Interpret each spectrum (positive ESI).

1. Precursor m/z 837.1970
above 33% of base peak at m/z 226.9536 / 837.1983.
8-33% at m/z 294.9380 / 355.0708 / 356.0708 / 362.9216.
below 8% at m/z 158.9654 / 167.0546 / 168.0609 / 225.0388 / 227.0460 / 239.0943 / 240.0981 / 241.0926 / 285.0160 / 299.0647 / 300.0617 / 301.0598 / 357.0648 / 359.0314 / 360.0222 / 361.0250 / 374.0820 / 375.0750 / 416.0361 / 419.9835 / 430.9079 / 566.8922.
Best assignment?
Likely siloxane background ion. This scan alone may not settle the call. tR 12.0 min.

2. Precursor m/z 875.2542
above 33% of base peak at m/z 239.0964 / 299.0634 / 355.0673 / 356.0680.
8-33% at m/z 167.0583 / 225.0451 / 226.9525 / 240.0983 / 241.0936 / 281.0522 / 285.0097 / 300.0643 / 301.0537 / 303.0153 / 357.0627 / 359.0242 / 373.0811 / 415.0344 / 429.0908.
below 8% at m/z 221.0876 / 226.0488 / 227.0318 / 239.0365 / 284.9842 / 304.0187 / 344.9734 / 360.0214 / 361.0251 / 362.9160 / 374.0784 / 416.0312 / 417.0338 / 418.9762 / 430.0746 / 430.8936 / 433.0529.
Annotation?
Likely siloxane background ion. tR 12.1 min.

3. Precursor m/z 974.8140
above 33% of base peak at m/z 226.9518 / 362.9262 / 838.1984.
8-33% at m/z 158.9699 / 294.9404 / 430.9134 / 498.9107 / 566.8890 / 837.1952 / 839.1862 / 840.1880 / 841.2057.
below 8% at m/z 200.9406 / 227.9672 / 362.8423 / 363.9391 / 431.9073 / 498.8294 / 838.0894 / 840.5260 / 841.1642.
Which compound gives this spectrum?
Tentative composition C63H108NO6+. This scan alone may not settle the call. Some main peaks are unassigned, so the spectrum may be mixed. tR 12.1 min.

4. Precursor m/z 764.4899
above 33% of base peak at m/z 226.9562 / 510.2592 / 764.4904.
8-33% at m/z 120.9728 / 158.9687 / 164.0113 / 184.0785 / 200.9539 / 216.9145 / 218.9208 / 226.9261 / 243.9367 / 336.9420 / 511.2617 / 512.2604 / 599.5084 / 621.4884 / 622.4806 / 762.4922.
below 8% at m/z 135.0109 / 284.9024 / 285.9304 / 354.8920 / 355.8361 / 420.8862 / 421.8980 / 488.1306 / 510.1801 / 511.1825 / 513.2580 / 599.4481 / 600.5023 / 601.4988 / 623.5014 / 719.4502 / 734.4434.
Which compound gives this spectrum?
Tentative composition C39H77KNNaO7P+. Another ion of the same compound would help confirm this. tR 12.1 min.

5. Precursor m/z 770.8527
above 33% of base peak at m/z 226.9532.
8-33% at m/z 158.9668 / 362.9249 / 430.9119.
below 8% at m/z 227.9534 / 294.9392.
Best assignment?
Reads as salt cluster ion (C11H7O18F6Na10+). This scan alone may not settle the call. tR 12.2 min.

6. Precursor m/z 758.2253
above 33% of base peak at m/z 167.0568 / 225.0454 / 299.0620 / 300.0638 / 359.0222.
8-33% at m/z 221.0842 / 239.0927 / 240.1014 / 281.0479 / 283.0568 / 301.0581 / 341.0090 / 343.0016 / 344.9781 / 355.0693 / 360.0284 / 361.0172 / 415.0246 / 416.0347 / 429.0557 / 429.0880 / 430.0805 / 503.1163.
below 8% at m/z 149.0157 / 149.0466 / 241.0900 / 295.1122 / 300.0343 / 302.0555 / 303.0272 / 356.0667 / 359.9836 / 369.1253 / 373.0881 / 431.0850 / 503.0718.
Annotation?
Likely siloxane background ion. This scan alone may not settle the call. tR 12.5 min.

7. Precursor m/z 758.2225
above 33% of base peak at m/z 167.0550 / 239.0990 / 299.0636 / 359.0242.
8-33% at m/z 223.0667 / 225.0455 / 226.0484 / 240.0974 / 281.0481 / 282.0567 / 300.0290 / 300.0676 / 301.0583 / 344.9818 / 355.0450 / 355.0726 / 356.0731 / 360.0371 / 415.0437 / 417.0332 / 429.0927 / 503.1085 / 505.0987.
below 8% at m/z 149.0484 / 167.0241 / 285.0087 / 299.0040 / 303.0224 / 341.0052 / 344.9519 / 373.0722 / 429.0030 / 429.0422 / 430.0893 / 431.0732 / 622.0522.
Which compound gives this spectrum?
Likely siloxane background ion. tR 13.0 min.

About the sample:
Source given for the study: animalia
Mass spectrometer: maXis
Preparation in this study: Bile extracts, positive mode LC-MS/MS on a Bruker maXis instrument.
Method: positive mode LC-MS/MS, maXis
Material: bile
Project: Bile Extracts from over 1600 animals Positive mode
